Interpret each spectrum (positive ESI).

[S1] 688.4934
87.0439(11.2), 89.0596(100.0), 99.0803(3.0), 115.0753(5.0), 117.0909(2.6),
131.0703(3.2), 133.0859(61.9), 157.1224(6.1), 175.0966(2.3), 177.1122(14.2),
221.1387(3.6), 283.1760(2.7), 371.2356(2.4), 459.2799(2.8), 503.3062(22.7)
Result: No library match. Formula: undetermined. Small ions: 157.1224 C9H17O2+, 133.0859 C6H13O3+, 89.0596 C4H9O2+, 87.0439 C4H7O2+. Possible markers: 133.0859 (polyethylene glycol unit), 89.0596 (polyethylene glycol unit). RT = 12.7 min

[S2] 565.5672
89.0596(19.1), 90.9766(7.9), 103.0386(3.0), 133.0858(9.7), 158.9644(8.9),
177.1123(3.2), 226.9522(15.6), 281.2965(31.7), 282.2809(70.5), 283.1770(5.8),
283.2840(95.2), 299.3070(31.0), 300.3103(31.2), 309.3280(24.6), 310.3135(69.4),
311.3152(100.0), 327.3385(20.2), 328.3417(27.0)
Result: Ion formula C36H73N2O2+; adduct and structure open. RT = 12.7 min

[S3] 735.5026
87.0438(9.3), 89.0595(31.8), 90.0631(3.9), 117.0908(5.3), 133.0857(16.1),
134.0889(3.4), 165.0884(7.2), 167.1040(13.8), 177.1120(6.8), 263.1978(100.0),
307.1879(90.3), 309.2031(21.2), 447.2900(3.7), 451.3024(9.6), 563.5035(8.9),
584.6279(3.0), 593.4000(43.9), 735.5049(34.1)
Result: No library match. Formula: undetermined. Small ions: 89.0595 C4H9O2+, 87.0438 C4H7O2+. Possible markers: 89.0595 (polyethylene glycol unit). RT = 12.7 min

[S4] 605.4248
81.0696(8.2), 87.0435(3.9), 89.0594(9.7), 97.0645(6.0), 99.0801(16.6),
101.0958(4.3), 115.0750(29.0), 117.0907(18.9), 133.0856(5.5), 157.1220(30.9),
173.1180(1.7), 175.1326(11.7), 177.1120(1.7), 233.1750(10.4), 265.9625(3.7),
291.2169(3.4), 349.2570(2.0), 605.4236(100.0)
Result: Likely Polidocanol, CCCCCCCCCCCCOCCOCCOCCOCCOCCOCCOCCOCCOCCO or a close isomer (C30H62O10, [M+Na]+). Likely class: Organooxygen compounds. This ion alone may not settle the call. RT = 12.7 min.
Peak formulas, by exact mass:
605.4236 = precursor
291.2169 = C15H31O5+
233.1750 = C12H25O4+
177.1120 = C8H17O4+
175.1326 = C9H19O3+
173.1180 = C9H17O3+
157.1220 = C9H17O2+
133.0856 = C6H13O3+
117.0907 = C6H13O2+
115.0750 = C6H11O2+
101.0958 = C6H13O+
99.0801 = C6H11O+
97.0645 = C6H9O+
89.0594 = C4H9O2+
87.0435 = C4H7O2+
81.0696 = C6H9+

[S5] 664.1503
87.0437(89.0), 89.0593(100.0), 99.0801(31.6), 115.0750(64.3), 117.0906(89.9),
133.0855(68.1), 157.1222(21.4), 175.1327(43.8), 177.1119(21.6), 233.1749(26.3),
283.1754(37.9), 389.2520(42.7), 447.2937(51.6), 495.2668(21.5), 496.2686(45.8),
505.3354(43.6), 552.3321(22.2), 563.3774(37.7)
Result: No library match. Formula candidates: C29H30NO17+, score 0.20. Small ions: 157.1222 C9H17O2+, 89.0593 C4H9O2+, 87.0437 C4H7O2+. Possible markers: 89.0593 (polyethylene glycol unit). RT = 12.7 min

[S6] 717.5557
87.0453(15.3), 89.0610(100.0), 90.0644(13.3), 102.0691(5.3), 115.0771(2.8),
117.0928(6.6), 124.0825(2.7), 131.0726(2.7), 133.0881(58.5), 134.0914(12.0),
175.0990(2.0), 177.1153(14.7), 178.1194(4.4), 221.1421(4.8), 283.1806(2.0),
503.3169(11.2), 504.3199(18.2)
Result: Ion formula probably C36H78NO12+. What was isolated is the M+1 isotope of that ion. RT = 12.7 min

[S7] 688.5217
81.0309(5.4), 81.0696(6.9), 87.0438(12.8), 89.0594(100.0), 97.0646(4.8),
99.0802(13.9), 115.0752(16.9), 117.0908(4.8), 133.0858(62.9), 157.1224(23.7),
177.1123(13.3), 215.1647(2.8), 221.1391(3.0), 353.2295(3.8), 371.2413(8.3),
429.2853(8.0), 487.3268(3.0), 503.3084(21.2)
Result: C34H74NO12+; most likely C34H70O12 as [M+NH4]+. No structure assigned. Likely class: Organooxygen compounds. RT = 12.7 min.
Peak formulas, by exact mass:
503.3084 = C22H47O12+ (C12H27N lost)
177.1123 = C8H17O4+
157.1224 = C9H17O2+
133.0858 = C6H13O3+
117.0908 = C6H13O2+
115.0752 = C6H11O2+
99.0802 = C6H11O+
97.0646 = C6H9O+
89.0594 = C4H9O2+
87.0438 = C4H7O2+
81.0696 = C6H9+
Candidates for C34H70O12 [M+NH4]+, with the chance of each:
CCCCCCCCCCCCOCCOCCOCCOCCOCCOCCOCCOCCOCCOCCOCCO 36%
CCCCCCCCCCC(C)OCCOCCOCCOCCOCCOCCOCCOCCOCCOCCOCCO (in silico) 4%
not listed 60%

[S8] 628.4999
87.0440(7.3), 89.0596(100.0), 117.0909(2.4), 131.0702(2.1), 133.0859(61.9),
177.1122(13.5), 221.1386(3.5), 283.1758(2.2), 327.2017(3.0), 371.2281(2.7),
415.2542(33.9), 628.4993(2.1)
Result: [M+NH4]+ of C32H66O10; a weak lead is CCCCCCCCCCCCCCOCCOCCOCCOCCOCCOCCOCCOCCOCCO or something close to it. Likely class: Organooxygen compounds. RT = 12.8 min.
Peak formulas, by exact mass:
628.4993 = precursor
415.2542 = C18H39O10+
177.1122 = C8H17O4+
133.0859 = C6H13O3+
89.0596 = C4H9O2+
87.0440 = C4H7O2+
Candidates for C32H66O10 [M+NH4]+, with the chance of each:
CCCCCCCCCCCCCCOCCOCCOCCOCCOCCOCCOCCOCCOCCO 65%
not listed 35%

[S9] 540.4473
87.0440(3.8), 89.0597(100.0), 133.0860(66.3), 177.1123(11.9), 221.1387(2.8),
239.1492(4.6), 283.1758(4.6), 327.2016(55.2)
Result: [M+NH4]+ of C28H58O8; a weak lead is CCCCCCCCCCCCCCOCCOCCOCCOCCOCCOCCOCCO or something close to it. Likely class: Organooxygen compounds. RT = 12.8 min.
Peak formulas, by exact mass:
327.2016 = C14H31O8+
283.1758 = C12H27O7+
239.1492 = C10H23O6+
Candidates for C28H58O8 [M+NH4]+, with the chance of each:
CCCCCCCCCCCCCCOCCOCCOCCOCCOCCOCCOCCO 61%
not listed 39%

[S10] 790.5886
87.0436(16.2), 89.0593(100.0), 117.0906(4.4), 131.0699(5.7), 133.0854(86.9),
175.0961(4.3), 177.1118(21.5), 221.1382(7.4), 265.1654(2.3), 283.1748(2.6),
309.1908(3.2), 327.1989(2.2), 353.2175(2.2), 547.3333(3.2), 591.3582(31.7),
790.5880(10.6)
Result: C39H84NO14+; most likely C39H80O14 as [M+NH4]+. No structure assigned. Likely class: Organooxygen compounds. RT = 12.8 min.
Peak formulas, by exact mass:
790.5880 = precursor
591.3582 = C26H55O14+ (C13H29N lost)
221.1382 = C10H21O5+
177.1118 = C8H17O4+
175.0961 = C8H15O4+
133.0854 = C6H13O3+
131.0699 = C6H11O3+
117.0906 = C6H13O2+
89.0593 = C4H9O2+
87.0436 = C4H7O2+
Candidates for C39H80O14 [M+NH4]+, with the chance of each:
CCCCCCCCCCCCCOCCOCCOCCOCCOCCOCCOCCOCCOCCOCCOCCOCCOCCO 30%
CCCCCCCCCCCC(C)OCCOCCOCCOCCOCCOCCOCCOCCOCCOCCOCCOCCOCCO (in silico) 4%
CC(C)CCCCCCCCCCOCCOCCOCCOCCOCCOCCOCCOCCOCCOCCOCCOCCOCCO 4%
not listed 62%

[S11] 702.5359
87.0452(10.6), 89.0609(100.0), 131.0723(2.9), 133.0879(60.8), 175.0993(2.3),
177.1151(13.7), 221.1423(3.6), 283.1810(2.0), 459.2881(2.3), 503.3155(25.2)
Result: Ion formula probably C35H76NO12+. RT = 12.8 min

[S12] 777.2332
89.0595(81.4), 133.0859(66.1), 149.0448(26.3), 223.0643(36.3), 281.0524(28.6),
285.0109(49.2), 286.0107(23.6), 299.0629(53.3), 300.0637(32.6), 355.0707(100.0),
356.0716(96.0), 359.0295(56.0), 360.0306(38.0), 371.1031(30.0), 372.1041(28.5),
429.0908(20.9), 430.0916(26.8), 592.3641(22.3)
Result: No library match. Formula: undetermined. Small ions: 149.0448 C5H9O5+, 133.0859 C6H13O3+, 89.0595 C4H9O2+. Possible markers: 133.0859 (polyethylene glycol unit), 89.0595 (polyethylene glycol unit). RT = 12.8 min

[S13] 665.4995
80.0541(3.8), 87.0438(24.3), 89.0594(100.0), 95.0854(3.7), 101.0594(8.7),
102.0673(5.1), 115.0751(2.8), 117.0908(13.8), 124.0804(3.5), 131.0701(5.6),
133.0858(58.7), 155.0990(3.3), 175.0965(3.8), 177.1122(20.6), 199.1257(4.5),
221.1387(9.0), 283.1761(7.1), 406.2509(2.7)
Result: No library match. Formula candidates: C39H69O8+, score 0.88. The first would be C39H68O8 as [M+H]+. Assuming C39H69O8+: fragments: 283.1761 C12H27O7+, 131.0701 C6H11O3+, 117.0908 C6H13O2+, 101.0594 C5H9O2+, 87.0438 C4H7O2+. RT = 12.8 min

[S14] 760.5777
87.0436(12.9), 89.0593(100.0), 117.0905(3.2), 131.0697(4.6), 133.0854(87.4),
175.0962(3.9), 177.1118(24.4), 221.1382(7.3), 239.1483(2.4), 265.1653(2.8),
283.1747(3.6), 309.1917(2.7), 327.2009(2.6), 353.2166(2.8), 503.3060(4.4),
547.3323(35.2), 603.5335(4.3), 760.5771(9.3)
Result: C38H82NO13+; most likely C38H78O13 as [M+NH4]+. No structure assigned. Likely class: Organooxygen compounds. RT = 12.9 min.
Peak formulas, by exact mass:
760.5771 = precursor
547.3323 = C24H51O13+
503.3060 = C22H47O12+
221.1382 = C10H21O5+
177.1118 = C8H17O4+
133.0854 = C6H13O3+
131.0697 = C6H11O3+
89.0593 = C4H9O2+
87.0436 = C4H7O2+
Candidates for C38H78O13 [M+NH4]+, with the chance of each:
CCCCCCCCCCCCCCOCCOCCOCCOCCOCCOCCOCCOCCOCCOCCOCCOCCO 36%
CCCCCCCCCCCCC(C)OCCOCCOCCOCCOCCOCCOCCOCCOCCOCCOCCOCCO (in silico) 3%
not listed 61%

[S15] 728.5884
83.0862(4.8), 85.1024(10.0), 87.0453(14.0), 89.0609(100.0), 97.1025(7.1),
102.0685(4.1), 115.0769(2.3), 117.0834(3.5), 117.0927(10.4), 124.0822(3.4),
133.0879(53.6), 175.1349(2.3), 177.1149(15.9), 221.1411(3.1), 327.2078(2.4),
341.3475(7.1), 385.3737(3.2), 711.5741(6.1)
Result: Ion formula C38H82NO11+; adduct and structure open. This scan alone may not settle the call. RT = 12.9 min

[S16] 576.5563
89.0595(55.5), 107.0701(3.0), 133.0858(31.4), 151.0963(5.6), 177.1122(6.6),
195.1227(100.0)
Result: C34H74NO5+; most likely C34H70O5 as [M+NH4]+. No structure assigned. RT = 12.9 min.
Peak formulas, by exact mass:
195.1227 = C8H19O5+
151.0963 = C6H15O4+
Candidates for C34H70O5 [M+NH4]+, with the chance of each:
CCCCCCCCCCCCCCCCCCCCCCCCCCOCCOCCOCCOCCO (in silico) 17%
CCCCCCCCCCCCCOCCOCCOCCOCCOCCCCCCCCCCCCC 7%
not listed 76%

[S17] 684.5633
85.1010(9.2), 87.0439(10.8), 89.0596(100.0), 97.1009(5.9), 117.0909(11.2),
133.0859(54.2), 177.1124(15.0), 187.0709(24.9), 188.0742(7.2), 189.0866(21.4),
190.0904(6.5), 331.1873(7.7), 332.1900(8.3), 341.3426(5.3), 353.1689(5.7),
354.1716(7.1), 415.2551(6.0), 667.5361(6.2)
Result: [M+NH4]+ of C36H74O10; a weak lead is CCCCCCCCCCCCCCCCCCOCCOCCOCCOCCOCCOCCOCCOCCOCCO or something close to it. RT = 12.9 min.
Peak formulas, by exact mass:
667.5361 = C36H75O10+ (NH3 lost)
415.2551 = C18H39O10+
341.3426 = C22H45O2+
117.0909 = C6H13O2+
97.1009 = C7H13+
87.0439 = C4H7O2+
85.1010 = C6H13+
Candidates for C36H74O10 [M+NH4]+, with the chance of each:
CCCCCCCCCCCCCCCCCCOCCOCCOCCOCCOCCOCCOCCOCCOCCO 16%
not listed 84%

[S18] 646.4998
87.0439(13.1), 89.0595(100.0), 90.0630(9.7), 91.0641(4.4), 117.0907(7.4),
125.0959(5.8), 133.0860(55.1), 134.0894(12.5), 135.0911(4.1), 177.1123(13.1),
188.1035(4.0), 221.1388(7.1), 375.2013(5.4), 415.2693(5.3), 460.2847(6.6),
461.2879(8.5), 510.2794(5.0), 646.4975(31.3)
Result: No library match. Formula: undetermined. Small ions: 133.0860 C6H13O3+, 125.0959 C8H13O+, 89.0595 C4H9O2+, 87.0439 C4H7O2+. Possible markers: 133.0860 (polyethylene glycol unit), 89.0595 (polyethylene glycol unit). RT = 12.9 min

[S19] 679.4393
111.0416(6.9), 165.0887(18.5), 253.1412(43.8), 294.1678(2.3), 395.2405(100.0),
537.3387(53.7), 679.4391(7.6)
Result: C36H64NaO10+; most likely C36H64O10 as [M+Na]+. No structure assigned. This ion alone may not settle the call. RT = 12.9 min.
Peak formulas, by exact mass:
679.4391 = precursor
537.3387 = C28H50NaO8+ (C8H14O2 lost)
395.2405 = C20H36NaO6+
253.1412 = C12H22NaO4+
165.0887 = C8H14NaO2+
111.0416 = C4H8NaO2+

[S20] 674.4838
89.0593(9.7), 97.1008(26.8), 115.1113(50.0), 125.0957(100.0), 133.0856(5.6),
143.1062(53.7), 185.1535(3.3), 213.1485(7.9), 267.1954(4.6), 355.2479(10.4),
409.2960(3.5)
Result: C36H68NO10+; most likely C36H64O10 as [M+NH4]+. No structure assigned. RT = 12.9 min.
Peak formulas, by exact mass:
355.2479 = C20H35O5+
267.1954 = C16H27O3+
213.1485 = C12H21O3+
143.1062 = C8H15O2+
125.0957 = C8H13O+
115.1113 = C7H15O+
97.1008 = C7H13+

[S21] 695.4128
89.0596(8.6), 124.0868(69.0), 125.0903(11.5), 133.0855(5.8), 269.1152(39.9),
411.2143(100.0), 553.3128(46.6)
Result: C36H64KO10+; most likely C36H64O10 as [M+K]+. No structure assigned. This ion alone may not settle the call. RT = 12.9 min.
Peak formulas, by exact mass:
553.3128 = C28H50KO8+ (C8H14O2 lost)
411.2143 = C20H36KO6+
269.1152 = C12H22KO4+

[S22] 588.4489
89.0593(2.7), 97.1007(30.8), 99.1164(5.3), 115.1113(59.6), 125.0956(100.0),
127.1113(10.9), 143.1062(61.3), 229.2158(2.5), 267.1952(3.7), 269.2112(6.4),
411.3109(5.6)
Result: Ion formula probably C32H62NO8+. RT = 13.0 min.
Peak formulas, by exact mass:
411.3109 = C24H43O5+ (C8H19NO3 lost)
269.2112 = C16H29O3+
143.1062 = C8H15O2+
127.1113 = C8H15O+
125.0956 = C8H13O+
115.1113 = C7H15O+
99.1164 = C7H15+
97.1007 = C7H13+

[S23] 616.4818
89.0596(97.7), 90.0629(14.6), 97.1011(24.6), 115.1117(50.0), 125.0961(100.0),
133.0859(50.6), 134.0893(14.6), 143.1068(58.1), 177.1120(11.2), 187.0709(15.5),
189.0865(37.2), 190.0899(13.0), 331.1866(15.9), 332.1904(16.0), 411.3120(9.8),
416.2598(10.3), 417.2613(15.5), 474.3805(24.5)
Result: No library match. Formula: undetermined. Small ions: 143.1068 C8H15O2+, 133.0859 C6H13O3+, 125.0961 C8H13O+, 115.1117 C7H15O+, 97.1011 C7H13+, 89.0596 C4H9O2+. Possible markers: 133.0859 (polyethylene glycol unit), 89.0596 (polyethylene glycol unit). RT = 13.0 min

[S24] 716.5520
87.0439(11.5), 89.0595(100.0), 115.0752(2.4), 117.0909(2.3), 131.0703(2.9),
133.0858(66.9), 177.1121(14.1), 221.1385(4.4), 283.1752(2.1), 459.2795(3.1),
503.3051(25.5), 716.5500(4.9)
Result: C36H78NO12+; most likely C36H74O12 as [M+NH4]+. No structure assigned. RT = 13.0 min.
Peak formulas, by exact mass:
716.5500 = precursor
503.3051 = C22H47O12+
221.1385 = C10H21O5+
177.1121 = C8H17O4+
133.0858 = C6H13O3+
89.0595 = C4H9O2+
87.0439 = C4H7O2+
Candidates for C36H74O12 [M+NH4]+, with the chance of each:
CCCCCCCCCCCCCCOCCOCCOCCOCCOCCOCCOCCOCCOCCOCCOCCO 46%
not listed 54%

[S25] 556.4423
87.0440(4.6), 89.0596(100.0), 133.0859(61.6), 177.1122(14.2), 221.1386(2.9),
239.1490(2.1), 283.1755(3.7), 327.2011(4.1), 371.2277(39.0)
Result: Likely Octaethylene glycol monododecyl ether, CCCCCCCCCCCCOCCOCCOCCOCCOCCOCCOCCOCCO or a close isomer (C28H58O9, [M+NH4]+). RT = 13.0 min.
Peak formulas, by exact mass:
371.2277 = C16H35O9+ (C12H27N lost)
327.2011 = C14H31O8+
177.1122 = C8H17O4+
133.0859 = C6H13O3+
89.0596 = C4H9O2+
87.0440 = C4H7O2+
Candidates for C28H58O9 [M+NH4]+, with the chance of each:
Octaethylene glycol monododecyl ether, CCCCCCCCCCCCOCCOCCOCCOCCOCCOCCOCCOCCO 71%
not listed 29%

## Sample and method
Sample origin: Burkholderia
MS platform: Orbitrap ID-X
Study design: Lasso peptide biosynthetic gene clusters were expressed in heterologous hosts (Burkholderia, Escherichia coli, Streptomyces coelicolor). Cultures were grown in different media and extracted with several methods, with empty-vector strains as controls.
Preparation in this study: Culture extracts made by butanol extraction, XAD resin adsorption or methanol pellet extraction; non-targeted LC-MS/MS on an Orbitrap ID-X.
Medium: 2S4G
Method: Orbitrap ID-X LC-MS/MS
Extract: XAD resin
Title: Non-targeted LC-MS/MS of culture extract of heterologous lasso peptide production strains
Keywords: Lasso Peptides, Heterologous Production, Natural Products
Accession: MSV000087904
